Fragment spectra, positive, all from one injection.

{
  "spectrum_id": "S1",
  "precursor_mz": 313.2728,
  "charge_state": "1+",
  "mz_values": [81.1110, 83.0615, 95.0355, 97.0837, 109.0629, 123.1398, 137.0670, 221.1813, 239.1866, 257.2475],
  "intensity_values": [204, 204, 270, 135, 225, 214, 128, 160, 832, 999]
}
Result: Ion formula probably C19H37O3+. Some main peaks are unassigned, so the spectrum may be mixed. RT = 3830 s

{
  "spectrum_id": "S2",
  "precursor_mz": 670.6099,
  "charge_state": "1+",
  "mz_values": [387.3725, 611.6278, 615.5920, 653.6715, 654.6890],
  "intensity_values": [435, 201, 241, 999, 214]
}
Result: Reads as inorganic or metal-containing ion. Estimated probability 0.65. RT = 3860 s

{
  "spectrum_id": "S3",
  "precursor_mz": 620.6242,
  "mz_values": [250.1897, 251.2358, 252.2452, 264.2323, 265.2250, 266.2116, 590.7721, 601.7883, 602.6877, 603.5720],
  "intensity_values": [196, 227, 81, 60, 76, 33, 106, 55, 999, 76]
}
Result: Ion formula probably C41H80NO2+. What was isolated is the M+2 isotope of that ion. RT = 3916 s

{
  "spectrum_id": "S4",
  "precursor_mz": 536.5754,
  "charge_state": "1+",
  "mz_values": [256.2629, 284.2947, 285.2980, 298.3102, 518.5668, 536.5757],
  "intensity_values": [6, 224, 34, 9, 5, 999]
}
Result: Likely N-octadecyloctadecanamide, CCCCCCCCCCCCCCCCCCNC(=O)CCCCCCCCCCCCCCCCC or a close isomer (C36H73NO, [M+H]+). Likely class: Fatty Acyls. Estimated probability 0.70. RT = 3936 s.
Peak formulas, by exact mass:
- 536.5757: C36H74NO+ precursor
- 284.2947: C18H38NO+
Candidates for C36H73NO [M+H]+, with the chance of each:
- N-octadecyloctadecanamide, CCCCCCCCCCCCCCCCCCNC(=O)CCCCCCCCCCCCCCCCC 70%
- none of these 30%

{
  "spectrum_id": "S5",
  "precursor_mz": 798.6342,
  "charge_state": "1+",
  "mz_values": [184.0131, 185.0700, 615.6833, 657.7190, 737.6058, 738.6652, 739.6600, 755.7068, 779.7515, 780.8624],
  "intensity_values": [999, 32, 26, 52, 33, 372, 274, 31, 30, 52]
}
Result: A weak lead: PC 38:1, C46H90NO8P, [M+H-H2O]+. Estimated probability 0.50. RT = 3987 s

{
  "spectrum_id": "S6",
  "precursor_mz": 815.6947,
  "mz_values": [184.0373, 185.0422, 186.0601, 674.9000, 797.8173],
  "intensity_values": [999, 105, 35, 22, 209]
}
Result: Ion formula probably C47H96N2O6P+. Another ion of the same compound would help confirm this. Estimated probability 0.52. RT = 4037 s.
Peak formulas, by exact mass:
- 184.0373: C4H11NO5P+

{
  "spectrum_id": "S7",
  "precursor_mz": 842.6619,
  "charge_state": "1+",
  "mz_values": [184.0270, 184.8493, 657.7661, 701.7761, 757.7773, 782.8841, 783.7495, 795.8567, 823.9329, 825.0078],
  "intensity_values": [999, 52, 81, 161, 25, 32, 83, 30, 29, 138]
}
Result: Ion formula probably C48H93NO8P+. RT = 4050 s

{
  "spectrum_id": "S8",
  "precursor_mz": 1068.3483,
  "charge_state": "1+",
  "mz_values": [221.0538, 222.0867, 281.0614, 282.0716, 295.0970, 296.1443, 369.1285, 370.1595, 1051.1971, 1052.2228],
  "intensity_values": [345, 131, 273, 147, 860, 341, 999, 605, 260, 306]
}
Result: Reads as siloxane background ion. This scan alone may not settle the call. Estimated probability 0.93. RT = 4145 s

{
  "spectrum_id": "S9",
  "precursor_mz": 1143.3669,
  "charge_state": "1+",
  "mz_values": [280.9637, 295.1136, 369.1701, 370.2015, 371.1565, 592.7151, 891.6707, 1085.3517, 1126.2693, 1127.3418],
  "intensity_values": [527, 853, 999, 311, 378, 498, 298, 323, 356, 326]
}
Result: Reads as siloxane background ion. This scan alone may not settle the call. Estimated probability 0.93. RT = 4179 s

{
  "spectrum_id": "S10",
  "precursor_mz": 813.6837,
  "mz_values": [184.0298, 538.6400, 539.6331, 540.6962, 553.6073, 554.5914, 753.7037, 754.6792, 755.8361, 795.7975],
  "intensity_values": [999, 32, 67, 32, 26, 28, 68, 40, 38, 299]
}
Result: Ion formula probably C47H94N2O6P+. RT = 4271 s

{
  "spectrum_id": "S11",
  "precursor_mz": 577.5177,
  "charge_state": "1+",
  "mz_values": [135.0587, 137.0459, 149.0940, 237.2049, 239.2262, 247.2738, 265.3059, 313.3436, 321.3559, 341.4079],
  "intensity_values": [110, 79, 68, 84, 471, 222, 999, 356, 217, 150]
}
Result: The ion is C37H69O4+. This scan alone may not settle the call. RT = 4293 s

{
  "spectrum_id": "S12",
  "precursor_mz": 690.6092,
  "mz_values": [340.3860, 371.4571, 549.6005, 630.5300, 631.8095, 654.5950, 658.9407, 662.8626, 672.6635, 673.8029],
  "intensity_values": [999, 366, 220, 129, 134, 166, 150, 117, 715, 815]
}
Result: Reads as inorganic or metal-containing ion. Estimated probability 0.65. RT = 4311 s

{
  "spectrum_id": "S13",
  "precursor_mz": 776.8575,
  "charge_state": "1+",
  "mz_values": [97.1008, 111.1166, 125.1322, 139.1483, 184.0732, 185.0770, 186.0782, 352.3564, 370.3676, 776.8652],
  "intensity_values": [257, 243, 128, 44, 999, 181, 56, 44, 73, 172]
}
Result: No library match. No formula scored well. Low-mass fragments fit 125.1322 C9H17+, 111.1166 C8H15+, 97.1008 C7H13+. RT = 4386 s

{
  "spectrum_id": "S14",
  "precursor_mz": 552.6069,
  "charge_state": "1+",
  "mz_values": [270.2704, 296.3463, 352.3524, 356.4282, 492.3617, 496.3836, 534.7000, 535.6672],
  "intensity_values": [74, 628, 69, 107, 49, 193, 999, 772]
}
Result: Reads as inorganic or metal-containing ion. Estimated probability 0.80. RT = 4482 s

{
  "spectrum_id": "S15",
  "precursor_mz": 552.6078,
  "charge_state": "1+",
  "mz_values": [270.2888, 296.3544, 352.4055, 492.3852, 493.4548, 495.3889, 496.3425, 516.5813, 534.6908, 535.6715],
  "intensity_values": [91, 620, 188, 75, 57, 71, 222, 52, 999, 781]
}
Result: Reads as inorganic or metal-containing ion. Estimated probability 0.80. RT = 4539 s

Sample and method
Species: Homo sapiens
Mass spectrometer: LTQ Orbitrap Velos
Study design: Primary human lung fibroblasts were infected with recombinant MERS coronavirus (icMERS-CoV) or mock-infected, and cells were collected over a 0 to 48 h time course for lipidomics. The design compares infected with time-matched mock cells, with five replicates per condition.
Treatment: icMERS-CoV infection
Time: 48 h
Method: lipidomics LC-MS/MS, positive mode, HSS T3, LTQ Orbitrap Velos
Material: primary lung fibroblasts
Study: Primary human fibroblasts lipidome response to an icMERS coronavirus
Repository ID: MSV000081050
